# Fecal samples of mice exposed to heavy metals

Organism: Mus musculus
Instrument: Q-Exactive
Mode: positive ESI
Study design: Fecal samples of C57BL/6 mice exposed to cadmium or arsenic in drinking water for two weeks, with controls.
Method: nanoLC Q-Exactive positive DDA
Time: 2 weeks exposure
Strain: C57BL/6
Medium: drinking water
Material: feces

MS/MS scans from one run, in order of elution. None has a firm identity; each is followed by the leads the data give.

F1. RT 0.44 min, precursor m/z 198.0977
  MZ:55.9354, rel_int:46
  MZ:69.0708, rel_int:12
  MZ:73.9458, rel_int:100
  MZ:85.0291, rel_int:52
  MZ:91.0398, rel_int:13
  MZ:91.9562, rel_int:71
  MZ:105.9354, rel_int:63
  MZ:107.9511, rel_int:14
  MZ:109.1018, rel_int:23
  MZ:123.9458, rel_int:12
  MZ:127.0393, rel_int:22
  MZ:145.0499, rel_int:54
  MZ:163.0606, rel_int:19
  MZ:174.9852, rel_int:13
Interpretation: Ion C6H16NO6+, likely [M+NH4]+ of C6H12O6; structure open. Some main peaks are unassigned, so the spectrum may be mixed.

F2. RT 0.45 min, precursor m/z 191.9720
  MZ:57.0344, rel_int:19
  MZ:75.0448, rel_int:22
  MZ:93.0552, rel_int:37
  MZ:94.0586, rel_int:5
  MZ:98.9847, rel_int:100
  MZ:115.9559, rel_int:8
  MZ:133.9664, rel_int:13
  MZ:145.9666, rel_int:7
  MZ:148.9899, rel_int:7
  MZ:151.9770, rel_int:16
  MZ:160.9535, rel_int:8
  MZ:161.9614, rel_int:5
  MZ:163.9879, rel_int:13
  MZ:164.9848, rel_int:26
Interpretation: Reads as inorganic or metal-containing ion.

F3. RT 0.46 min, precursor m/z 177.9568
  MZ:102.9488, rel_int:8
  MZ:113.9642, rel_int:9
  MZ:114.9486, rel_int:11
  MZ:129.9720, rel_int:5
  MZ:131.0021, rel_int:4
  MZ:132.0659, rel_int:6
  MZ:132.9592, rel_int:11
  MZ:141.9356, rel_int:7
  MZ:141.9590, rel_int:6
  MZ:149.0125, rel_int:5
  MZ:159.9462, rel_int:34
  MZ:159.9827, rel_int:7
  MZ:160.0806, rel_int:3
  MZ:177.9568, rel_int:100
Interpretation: Reads as inorganic or metal-containing ion.

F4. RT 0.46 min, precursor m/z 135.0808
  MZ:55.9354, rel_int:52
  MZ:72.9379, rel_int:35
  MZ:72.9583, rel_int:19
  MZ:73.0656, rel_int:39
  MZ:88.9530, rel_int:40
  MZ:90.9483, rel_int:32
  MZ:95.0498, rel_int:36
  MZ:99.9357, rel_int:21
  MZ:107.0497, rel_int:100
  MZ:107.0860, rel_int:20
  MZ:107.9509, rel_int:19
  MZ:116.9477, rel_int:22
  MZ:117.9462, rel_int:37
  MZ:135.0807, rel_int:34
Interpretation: Ion formula C9H11O+; adduct and structure open. A better scan would help confirm this. Some main peaks are unassigned, so the spectrum may be mixed.

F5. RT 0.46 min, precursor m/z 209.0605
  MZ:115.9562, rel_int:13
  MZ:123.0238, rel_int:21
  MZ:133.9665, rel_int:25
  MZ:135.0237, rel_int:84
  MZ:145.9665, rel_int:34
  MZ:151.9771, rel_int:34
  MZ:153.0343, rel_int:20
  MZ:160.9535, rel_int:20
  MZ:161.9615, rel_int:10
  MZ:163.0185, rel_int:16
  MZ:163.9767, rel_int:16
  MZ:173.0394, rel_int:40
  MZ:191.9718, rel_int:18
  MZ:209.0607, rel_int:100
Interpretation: Precursor loses 2 H2O to 173.0394, C2H6O to 163.0185.

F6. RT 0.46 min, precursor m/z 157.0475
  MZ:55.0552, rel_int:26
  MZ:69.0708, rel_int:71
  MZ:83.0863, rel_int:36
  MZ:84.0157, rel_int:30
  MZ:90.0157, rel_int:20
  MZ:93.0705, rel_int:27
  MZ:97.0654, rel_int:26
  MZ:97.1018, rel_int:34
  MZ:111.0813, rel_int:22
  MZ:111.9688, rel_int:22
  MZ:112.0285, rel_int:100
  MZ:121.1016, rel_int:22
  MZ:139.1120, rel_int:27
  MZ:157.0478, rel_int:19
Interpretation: Best ion formula, uncertain: C5H10NaO4+. This ion alone may not settle the call. Some main peaks are unassigned, so the spectrum may be mixed.

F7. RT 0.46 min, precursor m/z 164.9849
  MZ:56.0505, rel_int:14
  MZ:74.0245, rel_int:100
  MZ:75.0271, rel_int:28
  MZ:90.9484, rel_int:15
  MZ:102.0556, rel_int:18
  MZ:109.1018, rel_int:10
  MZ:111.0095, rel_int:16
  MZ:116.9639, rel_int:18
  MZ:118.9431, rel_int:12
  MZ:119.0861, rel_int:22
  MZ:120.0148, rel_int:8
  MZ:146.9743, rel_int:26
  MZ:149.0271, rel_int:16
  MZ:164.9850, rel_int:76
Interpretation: Precursor loses H2O to 146.9743, C2H6O to 118.9431.

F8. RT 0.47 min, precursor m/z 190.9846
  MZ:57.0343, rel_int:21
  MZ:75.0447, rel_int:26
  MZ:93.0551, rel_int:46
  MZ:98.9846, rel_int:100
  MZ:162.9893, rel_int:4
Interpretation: Reads as inorganic or metal-containing ion. A better scan would help confirm this.

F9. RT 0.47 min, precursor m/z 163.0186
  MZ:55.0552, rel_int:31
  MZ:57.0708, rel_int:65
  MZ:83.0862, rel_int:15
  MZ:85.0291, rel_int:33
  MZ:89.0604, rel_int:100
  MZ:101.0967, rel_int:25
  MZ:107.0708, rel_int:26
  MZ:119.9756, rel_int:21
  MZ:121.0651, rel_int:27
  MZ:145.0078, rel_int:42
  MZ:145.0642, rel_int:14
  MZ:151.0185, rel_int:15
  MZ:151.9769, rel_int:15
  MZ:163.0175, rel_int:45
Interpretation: Precursor loses H2O to 145.0078. Small ions: 85.0291 C4H5O2+, 55.0552 C4H7+.

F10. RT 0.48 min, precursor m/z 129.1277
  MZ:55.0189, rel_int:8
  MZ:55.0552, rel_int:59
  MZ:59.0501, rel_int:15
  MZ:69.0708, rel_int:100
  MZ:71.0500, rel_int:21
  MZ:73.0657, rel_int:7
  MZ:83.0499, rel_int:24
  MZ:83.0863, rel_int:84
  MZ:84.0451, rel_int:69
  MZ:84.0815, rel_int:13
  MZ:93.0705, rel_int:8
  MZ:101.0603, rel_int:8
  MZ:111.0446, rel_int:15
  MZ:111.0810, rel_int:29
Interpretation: Precursor loses C2H6O to 83.0863. Small ions: 84.0815 C5H10N+, 83.0863 C6H11+, 73.0657 C4H9O+, 71.0500 C4H7O+, 69.0708 C5H9+, 59.0501 C3H7O+, 55.0552 C4H7+.

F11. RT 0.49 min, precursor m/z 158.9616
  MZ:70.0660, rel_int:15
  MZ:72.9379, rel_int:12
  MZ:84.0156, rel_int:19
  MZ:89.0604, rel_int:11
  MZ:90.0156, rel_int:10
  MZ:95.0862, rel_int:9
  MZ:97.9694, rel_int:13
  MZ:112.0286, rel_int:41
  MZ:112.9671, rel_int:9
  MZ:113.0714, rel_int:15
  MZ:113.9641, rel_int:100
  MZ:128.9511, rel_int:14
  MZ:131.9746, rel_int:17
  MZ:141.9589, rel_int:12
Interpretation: Reads as inorganic or metal-containing ion.

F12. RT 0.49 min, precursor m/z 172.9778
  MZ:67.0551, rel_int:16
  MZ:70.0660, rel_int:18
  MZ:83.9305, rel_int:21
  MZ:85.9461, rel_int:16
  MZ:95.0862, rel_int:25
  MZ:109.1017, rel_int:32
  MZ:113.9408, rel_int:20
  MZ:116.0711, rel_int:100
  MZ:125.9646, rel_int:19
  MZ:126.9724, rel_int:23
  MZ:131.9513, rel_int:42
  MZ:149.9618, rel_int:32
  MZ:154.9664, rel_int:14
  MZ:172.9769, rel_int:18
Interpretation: Precursor loses CH2O2 to 126.9724.

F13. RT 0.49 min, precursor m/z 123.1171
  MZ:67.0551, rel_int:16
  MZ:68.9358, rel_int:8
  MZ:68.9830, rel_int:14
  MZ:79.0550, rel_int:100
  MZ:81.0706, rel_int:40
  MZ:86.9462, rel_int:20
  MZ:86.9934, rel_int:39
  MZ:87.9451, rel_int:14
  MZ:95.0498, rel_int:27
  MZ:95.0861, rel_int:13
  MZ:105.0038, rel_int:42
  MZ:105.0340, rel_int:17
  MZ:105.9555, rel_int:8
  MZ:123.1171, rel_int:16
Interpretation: Best ion formula, uncertain: C9H15+. The call may need more than this one scan.

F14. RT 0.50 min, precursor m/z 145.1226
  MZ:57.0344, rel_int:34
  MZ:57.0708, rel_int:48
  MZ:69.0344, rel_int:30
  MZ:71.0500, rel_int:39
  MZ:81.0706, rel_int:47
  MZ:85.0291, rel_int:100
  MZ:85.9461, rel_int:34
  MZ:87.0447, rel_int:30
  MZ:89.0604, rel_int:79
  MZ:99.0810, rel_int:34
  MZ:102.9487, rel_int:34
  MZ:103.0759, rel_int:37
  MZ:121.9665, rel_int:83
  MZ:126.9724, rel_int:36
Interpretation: Precursor loses C3H6 to 103.0759, C2H6O to 99.0810, C4H8 to 89.0604. Small ions: 103.0759 C5H11O2+, 99.0810 C6H11O+, 89.0604 C4H9O2+, 87.0447 C4H7O2+, 71.0500 C4H7O+, 57.0708 C4H9+, 57.0344 C3H5O+. Often a marker: 89.0604 (polyethylene glycol unit); isomers are possible.

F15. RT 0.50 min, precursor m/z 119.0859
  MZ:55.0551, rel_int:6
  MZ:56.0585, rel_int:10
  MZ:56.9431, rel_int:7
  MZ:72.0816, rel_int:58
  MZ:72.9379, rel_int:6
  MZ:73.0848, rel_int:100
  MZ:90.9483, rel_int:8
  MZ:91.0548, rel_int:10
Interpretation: Best ion formula, uncertain: C9H11+. Possibly formed in the source. Some main peaks are unassigned, so the spectrum may be mixed.

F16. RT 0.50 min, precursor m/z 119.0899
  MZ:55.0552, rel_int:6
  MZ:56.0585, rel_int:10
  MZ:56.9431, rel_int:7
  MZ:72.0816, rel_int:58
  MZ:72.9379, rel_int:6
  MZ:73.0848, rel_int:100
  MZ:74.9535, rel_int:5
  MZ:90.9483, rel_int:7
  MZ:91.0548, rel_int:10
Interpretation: Best ion formula, uncertain: C5H12NO2+. What was isolated is the M+1 isotope of that ion.

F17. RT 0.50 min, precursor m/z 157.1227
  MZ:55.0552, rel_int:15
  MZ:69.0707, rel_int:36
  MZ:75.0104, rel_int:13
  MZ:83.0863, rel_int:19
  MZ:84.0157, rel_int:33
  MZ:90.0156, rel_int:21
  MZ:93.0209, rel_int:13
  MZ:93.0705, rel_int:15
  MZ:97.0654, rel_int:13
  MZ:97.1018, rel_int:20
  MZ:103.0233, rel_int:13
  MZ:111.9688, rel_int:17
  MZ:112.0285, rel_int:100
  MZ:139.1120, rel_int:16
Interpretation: Ion C9H17O2+, likely [M+H]+ of C9H16O2; structure open. Some main peaks are unassigned, so the spectrum may be mixed.

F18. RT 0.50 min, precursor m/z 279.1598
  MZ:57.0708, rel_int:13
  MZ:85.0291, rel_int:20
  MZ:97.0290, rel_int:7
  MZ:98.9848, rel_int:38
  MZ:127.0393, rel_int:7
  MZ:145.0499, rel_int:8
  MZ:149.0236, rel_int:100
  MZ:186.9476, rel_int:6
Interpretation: Ion C16H23O4+, likely [M+H]+ of C16H22O4; structure open. Likely class: Benzene and substituted derivatives.
Ranked candidates for C16H22O4 [M+H]+: Dibutyl phthalate, CCCCOC(=O)c1ccccc1C(=O)OCCCC, p=30%; Diisobutyl phthalate, CC(C)COC(=O)c1ccccc1C(=O)OCC(C)C, p=7%; none of these, p=63%
Peak assignments: 57.0708 = C4H9+; 85.0291 = C4H5O2+ (loss of C12H18O2); 97.0290 = C5H5O2+ (loss of C11H18O2); 127.0393 = C6H7O3+ (loss of C10H16O); 145.0499 = C6H9O4+ (loss of C10H14); 149.0236 = C8H5O3+ (loss of C8H18O)

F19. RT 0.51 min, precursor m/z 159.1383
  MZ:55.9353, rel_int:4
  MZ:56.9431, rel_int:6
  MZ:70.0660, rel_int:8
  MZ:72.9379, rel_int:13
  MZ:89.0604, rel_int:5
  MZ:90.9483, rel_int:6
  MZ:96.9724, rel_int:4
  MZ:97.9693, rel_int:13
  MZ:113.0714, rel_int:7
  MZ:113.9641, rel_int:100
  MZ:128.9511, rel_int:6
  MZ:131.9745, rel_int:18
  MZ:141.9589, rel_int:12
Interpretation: Ion C9H19O2+, likely [M+H]+ of C9H18O2; structure open. Some main peaks are unassigned, so the spectrum may be mixed.

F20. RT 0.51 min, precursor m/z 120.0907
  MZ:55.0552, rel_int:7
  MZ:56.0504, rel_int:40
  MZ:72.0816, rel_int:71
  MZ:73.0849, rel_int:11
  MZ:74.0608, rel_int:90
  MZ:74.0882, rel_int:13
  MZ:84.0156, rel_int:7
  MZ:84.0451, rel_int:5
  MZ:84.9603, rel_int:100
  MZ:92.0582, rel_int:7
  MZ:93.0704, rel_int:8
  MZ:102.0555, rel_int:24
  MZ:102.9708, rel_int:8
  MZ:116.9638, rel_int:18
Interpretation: Small ions: 74.0608 C3H8NO+, 72.0816 C4H10N+, 55.0552 C4H7+.

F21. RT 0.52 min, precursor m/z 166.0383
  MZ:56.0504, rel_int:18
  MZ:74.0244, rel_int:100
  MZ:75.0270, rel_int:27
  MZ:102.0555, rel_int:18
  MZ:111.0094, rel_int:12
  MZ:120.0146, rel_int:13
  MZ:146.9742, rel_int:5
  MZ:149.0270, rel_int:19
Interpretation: Small ions: 102.0555 C4H8NO2+, 74.0244 C2H4NO2+, 56.0504 C3H6N+.

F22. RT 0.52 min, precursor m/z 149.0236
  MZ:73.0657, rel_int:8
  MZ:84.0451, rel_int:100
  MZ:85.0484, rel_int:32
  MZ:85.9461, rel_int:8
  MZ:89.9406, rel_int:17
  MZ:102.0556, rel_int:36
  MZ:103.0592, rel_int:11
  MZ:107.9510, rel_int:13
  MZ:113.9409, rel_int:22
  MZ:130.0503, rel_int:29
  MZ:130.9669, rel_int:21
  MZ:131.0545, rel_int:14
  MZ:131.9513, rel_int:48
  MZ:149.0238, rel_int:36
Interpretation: Ion formula C8H5O3+; adduct and structure open. Possibly formed in the source. Some main peaks are unassigned, so the spectrum may be mixed.

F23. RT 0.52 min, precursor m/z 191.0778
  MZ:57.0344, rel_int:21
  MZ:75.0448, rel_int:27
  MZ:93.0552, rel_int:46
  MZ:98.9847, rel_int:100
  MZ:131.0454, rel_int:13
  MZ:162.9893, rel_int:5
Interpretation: Best ion formula, uncertain: C5H11N4O4+. The call may need more than this one scan.
Ranked candidates for C5H10N4O4 [M+H]+: 2,3-bis(carbamoylamino)propanoic acid, NC(=O)NCC(NC(N)=O)C(=O)O (in silico), p=8%; NC(=O)NC(=O)NCC(N)C(=O)O (in silico), p=6%; none of these, p=86%
Peak assignments: 57.0344 = C3H5O+ (loss of C2H6N4O3); 75.0448 = C3H7O2+ (loss of C2H4N4O2); 93.0552 = C3H9O3+ (loss of C2H2N4O); 131.0454 = C4H7N2O3+ (loss of CH4N2O)

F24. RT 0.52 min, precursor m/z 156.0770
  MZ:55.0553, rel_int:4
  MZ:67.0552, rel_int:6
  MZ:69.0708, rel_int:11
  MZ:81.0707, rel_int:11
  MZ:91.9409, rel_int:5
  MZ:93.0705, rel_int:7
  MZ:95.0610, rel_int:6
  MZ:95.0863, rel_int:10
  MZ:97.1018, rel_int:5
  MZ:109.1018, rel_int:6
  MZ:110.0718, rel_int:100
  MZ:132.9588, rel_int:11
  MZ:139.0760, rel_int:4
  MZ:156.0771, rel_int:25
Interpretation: [M+H]+ of C6H9N3O2; a weak lead is histidine, NC(Cc1c[nH]cn1)C(=O)O or something close to it.
Ranked candidates for C6H9N3O2 [M+H]+: histidine, NC(Cc1c[nH]cn1)C(=O)O, p=23%; none of these, p=77%
Peak assignments: 55.0553 = C4H7+ (loss of C2H3N3O2); 67.0552 = C5H7+ (loss of CH3N3O2); 69.0708 = C5H9+ (loss of CHN3O2); 95.0610 = C5H7N2+ (loss of CH3NO2); 110.0718 = C5H8N3+ (loss of CH2O2); 156.0771 = precursor

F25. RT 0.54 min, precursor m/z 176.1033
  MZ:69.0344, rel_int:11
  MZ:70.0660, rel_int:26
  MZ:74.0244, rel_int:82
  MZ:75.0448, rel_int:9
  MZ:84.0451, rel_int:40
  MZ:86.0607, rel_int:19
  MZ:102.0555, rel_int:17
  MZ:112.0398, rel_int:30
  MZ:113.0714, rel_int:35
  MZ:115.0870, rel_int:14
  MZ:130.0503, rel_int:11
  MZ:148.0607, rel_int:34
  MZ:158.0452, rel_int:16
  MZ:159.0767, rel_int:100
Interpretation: [M+H]+ of C6H13N3O3; a weak lead is Citrulline, NC(=O)NCCCC(N)C(=O)O or something close to it.
Ranked candidates for C6H13N3O3 [M+H]+: Citrulline, NC(=O)NCCCC(N)C(=O)O, p=26%; none of these, p=74%
Peak assignments: 69.0344 = C4H5O+ (loss of C2H9N3O2); 70.0660 = C4H8N+ (loss of C2H6N2O3); 74.0244 = C2H4NO2+ (loss of C4H10N2O); 75.0448 = C3H7O2+ (loss of C3H7N3O); 84.0451 = C4H6NO+ (loss of C2H8N2O2); 86.0607 = C4H8NO+ (loss of C2H6N2O2); 102.0555 = C4H8NO2+ (loss of C2H6N2O); 112.0398 = C5H6NO2+ (loss of CH8N2O); 113.0714 = C5H9N2O+ (loss of CH5NO2); 115.0870 = C5H11N2O+ (loss of CH3NO2); 130.0503 = C5H8NO3+ (loss of CH6N2); 159.0767 = C6H11N2O3+ (loss of NH3)

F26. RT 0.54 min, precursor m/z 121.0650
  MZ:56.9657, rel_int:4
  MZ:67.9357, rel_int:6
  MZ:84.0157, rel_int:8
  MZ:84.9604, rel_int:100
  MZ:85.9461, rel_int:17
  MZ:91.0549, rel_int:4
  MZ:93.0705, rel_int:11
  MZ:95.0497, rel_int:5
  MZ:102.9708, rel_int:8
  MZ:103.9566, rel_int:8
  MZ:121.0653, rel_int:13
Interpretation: Ion formula C8H9O+; adduct and structure open. Possibly formed in the source. Some main peaks are unassigned, so the spectrum may be mixed.

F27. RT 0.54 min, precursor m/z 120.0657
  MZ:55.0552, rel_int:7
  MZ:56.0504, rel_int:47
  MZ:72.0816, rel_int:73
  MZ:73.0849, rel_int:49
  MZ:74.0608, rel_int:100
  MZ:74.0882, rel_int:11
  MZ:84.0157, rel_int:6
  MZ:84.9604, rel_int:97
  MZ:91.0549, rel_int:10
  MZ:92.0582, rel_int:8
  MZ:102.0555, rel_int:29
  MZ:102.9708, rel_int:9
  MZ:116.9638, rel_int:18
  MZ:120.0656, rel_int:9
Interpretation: Ion C4H10NO3+, likely [M+H]+ of C4H9NO3; structure open.

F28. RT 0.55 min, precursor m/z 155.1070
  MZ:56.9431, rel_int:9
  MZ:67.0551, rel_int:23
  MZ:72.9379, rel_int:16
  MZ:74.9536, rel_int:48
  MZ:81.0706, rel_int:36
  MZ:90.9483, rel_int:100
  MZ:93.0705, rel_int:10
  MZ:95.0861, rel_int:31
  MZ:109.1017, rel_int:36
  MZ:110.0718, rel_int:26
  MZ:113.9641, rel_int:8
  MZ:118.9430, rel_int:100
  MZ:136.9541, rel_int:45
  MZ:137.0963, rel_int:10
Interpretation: Ion C9H15O2+, likely [M+H]+ of C9H14O2; structure open. Some main peaks are unassigned, so the spectrum may be mixed.

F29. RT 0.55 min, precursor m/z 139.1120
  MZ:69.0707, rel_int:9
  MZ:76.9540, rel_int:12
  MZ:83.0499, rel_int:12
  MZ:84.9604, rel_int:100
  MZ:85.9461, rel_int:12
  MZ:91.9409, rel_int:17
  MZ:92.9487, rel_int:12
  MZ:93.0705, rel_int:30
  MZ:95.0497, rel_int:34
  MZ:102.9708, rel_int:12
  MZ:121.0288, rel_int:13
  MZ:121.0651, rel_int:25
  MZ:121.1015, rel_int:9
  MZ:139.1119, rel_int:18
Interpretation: Ion C9H15O+, likely [M+H]+ of C9H14O; structure open. Some main peaks are unassigned, so the spectrum may be mixed.
